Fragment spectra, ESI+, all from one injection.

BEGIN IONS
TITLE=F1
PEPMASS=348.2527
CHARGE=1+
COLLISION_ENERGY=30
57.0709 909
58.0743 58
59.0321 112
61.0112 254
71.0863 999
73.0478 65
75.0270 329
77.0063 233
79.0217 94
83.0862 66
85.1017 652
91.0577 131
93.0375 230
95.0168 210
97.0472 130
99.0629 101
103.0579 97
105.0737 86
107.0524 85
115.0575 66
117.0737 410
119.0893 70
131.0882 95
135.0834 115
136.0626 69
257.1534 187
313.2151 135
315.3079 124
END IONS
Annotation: Low-mass fragments fit 136.0626 C5H6N5+, 85.1017 C6H13+, 83.0862 C6H11+, 71.0863 C5H11+. RT 16.2 min.

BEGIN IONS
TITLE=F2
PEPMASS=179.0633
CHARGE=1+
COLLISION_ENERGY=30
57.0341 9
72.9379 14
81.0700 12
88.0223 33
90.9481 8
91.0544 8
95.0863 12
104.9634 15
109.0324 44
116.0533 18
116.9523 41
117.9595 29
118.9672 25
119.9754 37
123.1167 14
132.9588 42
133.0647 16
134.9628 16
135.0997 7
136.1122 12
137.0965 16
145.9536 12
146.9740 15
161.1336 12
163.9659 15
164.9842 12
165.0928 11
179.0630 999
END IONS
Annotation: Low-mass fragments fit 91.0544 C7H7+. RT 16.3 min.

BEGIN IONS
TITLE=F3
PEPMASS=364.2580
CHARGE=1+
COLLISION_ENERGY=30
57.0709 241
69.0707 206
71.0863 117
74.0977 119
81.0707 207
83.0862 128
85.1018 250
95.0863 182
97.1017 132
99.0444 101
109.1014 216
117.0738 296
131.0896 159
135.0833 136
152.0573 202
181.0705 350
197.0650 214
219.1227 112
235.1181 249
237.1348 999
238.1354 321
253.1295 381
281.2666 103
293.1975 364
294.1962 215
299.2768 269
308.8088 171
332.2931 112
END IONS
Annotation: Low-mass fragments fit 109.1014 C8H13+, 99.0444 C5H7O2+, 97.1017 C7H13+, 95.0863 C7H11+, 85.1018 C6H13+, 83.0862 C6H11+, 81.0707 C6H9+, 71.0863 C5H11+, 69.0707 C5H9+. RT 16.2 min.

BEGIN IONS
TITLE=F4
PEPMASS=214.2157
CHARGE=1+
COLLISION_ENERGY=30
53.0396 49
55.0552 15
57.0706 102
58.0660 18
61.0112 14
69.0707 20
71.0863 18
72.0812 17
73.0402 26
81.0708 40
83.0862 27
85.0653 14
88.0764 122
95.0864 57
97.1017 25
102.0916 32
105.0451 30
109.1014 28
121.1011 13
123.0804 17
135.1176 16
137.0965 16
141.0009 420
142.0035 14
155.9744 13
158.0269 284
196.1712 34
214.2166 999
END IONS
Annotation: Tentative composition C13H28NO+. The call may need more than this one scan. RT 16.4 min.

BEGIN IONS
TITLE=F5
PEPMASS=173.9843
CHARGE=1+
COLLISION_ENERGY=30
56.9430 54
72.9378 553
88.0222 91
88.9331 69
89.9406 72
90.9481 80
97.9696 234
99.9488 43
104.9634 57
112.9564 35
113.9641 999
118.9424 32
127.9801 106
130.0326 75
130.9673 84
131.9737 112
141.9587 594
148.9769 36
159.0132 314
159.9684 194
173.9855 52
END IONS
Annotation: Reads as inorganic or metal-containing ion. (p = 0.80). RT 16.4 min.

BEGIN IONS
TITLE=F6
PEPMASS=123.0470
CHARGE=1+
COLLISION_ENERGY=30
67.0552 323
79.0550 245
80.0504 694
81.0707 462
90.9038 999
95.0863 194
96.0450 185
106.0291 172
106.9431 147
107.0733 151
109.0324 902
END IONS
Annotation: Unassigned. RT 16.4 min.

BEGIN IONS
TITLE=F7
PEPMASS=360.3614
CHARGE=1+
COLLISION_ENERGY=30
58.0659 33
119.0865 999 C9H11+
120.0885 45
240.2683 214
242.2835 31
360.3651 412 C25H46N+ (precursor)
END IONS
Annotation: [M]+ of C25H46N; a weak lead is (4-ethylphenyl)methyl-dimethyl-tetradecylazanium, CCCCCCCCCCCCCC[N+](C)(C)Cc1ccc(CC)cc1 or something close to it. (p = 0.62). RT 16.2 min.
Ranked candidates for C25H46N [M]+: (4-ethylphenyl)methyl-dimethyl-tetradecylazanium, CCCCCCCCCCCCCC[N+](C)(C)Cc1ccc(CC)cc1, p=62% | something else, p=38%

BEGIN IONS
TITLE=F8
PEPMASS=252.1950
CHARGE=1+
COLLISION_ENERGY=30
55.0552 104 C4H7+
57.0710 999 C4H9+
67.0553 114 C5H7+
69.0707 373 C5H9+
71.0864 796 C5H11+
73.0402 78
81.0708 445 C6H9+
83.0863 305 C6H11+
85.1018 494 C6H13+
95.0863 584 C7H11+
97.1017 344 C7H13+
98.9846 129
109.1014 412 C8H13+
111.1177 177 C8H15+
121.1011 98 C9H13+
123.1167 365 C9H15+
133.1011 71 C10H13+
135.1176 74 C10H15+
137.1331 189 C10H17+
141.1280 86 C9H17O+
147.1178 70 C11H15+
151.1490 98 C11H19+
193.1952 98 C14H25+ loss of CHNO2
197.1172 107
207.2113 121
210.2234 207
217.1939 179
235.2076 100
END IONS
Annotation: C15H26NO2+; most likely C15H22O2 as [M+NH4]+. No structure assigned. (p = 0.75). RT 16.1 min.

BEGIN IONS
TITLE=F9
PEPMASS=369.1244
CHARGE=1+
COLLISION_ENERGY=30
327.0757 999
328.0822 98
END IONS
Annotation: The ion is C21H22O4P+. A better scan would help confirm this. RT 16.3 min.

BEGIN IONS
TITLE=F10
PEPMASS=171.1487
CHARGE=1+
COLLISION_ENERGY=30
70.9426 18
72.0452 184 C3H6NO+ loss of C6H13N
83.0862 47 C6H11+ loss of C3H8N2O
89.0716 446 C3H9N2O+ loss of C6H10
92.0505 15
93.0578 19
110.9568 14
111.0810 15
111.9691 52
139.9631 24
157.0177 62
158.0172 37
171.1492 999 C9H19N2O+ (precursor)
END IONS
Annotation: Tentatively 3-Cyclohexyl-1,1-dimethylurea, CN(C)C(=O)NC1CCCCC1 (C9H18N2O, [M+H]+). (p = 0.64). RT 16.3 min.
Ranked candidates for C9H18N2O [M+H]+: 3-Cyclohexyl-1,1-dimethylurea, CN(C)C(=O)NC1CCCCC1, p=64% | something else, p=36%

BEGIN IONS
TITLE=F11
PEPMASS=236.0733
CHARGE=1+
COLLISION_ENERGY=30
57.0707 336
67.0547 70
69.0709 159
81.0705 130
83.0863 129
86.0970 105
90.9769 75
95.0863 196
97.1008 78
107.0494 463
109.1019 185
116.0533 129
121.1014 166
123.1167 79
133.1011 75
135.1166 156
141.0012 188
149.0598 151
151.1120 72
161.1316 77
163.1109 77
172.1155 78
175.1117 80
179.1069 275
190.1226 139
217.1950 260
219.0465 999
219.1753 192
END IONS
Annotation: Tentative composition C12H14NO2S+. RT 16.2 min.

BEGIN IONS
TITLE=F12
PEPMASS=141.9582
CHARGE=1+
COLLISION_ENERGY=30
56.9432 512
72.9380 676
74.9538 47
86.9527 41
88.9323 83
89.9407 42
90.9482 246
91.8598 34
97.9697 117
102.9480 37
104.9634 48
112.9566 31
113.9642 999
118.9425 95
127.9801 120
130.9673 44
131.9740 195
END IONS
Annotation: Reads as inorganic or metal-containing ion. (p = 0.80). RT 16.2 min.

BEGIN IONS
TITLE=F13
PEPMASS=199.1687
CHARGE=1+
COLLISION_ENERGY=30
55.0552 75 C4H7+
69.0707 983 C5H9+
71.0500 76 C4H7O+
73.0402 104
74.0971 167
83.0861 83 C6H11+
100.0760 60
106.9639 87
111.1175 999 C8H15+ loss of C4H8O2
112.1207 45
134.9580 36
152.9696 66
END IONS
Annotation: C12H23O2+; most likely C12H22O2 as [M+H]+. No structure assigned. (p = 0.88). RT 16.3 min.

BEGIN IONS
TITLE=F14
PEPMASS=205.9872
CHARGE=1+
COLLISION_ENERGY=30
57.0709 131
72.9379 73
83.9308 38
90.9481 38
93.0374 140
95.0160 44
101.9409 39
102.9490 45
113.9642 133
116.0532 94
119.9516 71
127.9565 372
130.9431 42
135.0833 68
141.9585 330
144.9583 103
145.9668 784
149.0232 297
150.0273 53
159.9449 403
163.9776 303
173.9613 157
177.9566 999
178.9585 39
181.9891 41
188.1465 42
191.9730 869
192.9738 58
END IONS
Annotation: Reads as inorganic or metal-containing ion. (p = 0.80). RT 16.4 min.

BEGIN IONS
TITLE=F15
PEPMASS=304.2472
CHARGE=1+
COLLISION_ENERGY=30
69.0708 262 C5H9+
71.0500 36
111.1177 999 C8H15+
112.1208 38
199.1699 58 C12H23O2+
END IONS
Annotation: Likely 2,2,4-Trimethyl-1,3-pentadienol diisobutyrate, CC(C)C(=O)OCC(C)(C)C(OC(=O)C(C)C)C(C)C (C16H30O4, [M+NH4]+). Likely class: Carboxylic acids and derivatives. (p = 0.87). RT 16.3 min.
Ranked candidates for C16H30O4 [M+NH4]+: 2,2,4-Trimethyl-1,3-pentadienol diisobutyrate, CC(C)C(=O)OCC(C)(C)C(OC(=O)C(C)C)C(C)C, p=87% | (3-butanoyloxy-2,2,4-trimethylpentyl) butanoate, CCCC(=O)OCC(C)(C)C(OC(=O)CCC)C(C)C, p=4% | something else, p=9%

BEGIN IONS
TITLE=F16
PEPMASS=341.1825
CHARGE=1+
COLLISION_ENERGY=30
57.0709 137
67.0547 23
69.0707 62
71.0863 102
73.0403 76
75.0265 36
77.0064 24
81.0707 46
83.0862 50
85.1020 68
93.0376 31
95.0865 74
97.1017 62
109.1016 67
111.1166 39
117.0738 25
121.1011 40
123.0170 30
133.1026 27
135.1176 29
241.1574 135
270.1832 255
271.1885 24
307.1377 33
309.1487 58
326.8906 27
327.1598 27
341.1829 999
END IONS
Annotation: Low-mass fragments fit 135.1176 C10H15+, 121.1011 C9H13+, 109.1016 C8H13+, 97.1017 C7H13+, 85.1020 C6H13+, 83.0862 C6H11+, 81.0707 C6H9+, 73.0403 C2H5N2O+, 71.0863 C5H11+, 69.0707 C5H9+, 67.0547 C5H7+. RT 16.1 min.

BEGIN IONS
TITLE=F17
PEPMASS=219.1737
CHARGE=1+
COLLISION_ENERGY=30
53.0395 5 C4H5+
57.0709 77 C4H9+
141.0007 19
163.1109 35
203.1423 15
219.1749 999 C15H23O+ (precursor)
END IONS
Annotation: C15H23O+; most likely C15H22O as [M+H]+. No structure assigned. A better scan would help confirm this. (p = 0.88). RT 16.1 min.
Ranked candidates: 3,5-Di-tert-butylbenzaldehyde, CC(C)(C)c1cc(C=O)cc(C(C)(C)C)c1 as [M+H]+, p=31% | 3,5-Di-tert-butyl-4-hydroxybenzyl alcohol, CC(C)(C)c1cc(CO)cc(C(C)(C)C)c1O as [M+H-H2O]+, p=7% | something else, p=62%

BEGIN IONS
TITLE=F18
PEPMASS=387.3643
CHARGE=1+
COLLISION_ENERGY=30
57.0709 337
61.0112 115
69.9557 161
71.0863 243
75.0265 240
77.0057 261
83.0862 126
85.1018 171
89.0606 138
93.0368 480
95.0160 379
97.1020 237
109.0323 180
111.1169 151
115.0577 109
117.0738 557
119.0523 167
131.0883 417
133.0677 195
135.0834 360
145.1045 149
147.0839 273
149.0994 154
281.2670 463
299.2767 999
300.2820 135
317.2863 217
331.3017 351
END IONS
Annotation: Low-mass fragments fit 111.1169 C8H15+, 97.1020 C7H13+, 89.0606 C4H9O2+, 85.1018 C6H13+, 83.0862 C6H11+, 71.0863 C5H11+. RT 16.3 min.

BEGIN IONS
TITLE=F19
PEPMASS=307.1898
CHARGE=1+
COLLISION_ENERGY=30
57.0710 123 C4H9+
69.0707 39
71.0864 129 C5H11+
81.0707 31
85.1017 100 C6H13+
89.0605 44
95.0863 41 C7H11+
109.1014 34
149.0233 999 C8H5O3+
150.0273 31
163.0399 50 C9H7O3+
219.1749 501 C15H23O+ loss of C3H4O3
220.1786 42
251.0462 67
END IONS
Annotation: C18H27O4+; most likely C18H26O4 as [M+H]+. No structure assigned. (p = 0.72). RT 16.4 min.

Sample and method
Sample origin: Homo sapiens
Acquired on: Agilent 6545 QTOF
Sample: strain: MDA-MB-231; genotype: KDM2B knockdown (shKDM2B); extract: 80% methanol; material: breast cancer cells; chromatography: Reversed phase; Agilent InfityLab Poroshell 120 SB-C18 (100 x 2.1mm, 2.7um)
Data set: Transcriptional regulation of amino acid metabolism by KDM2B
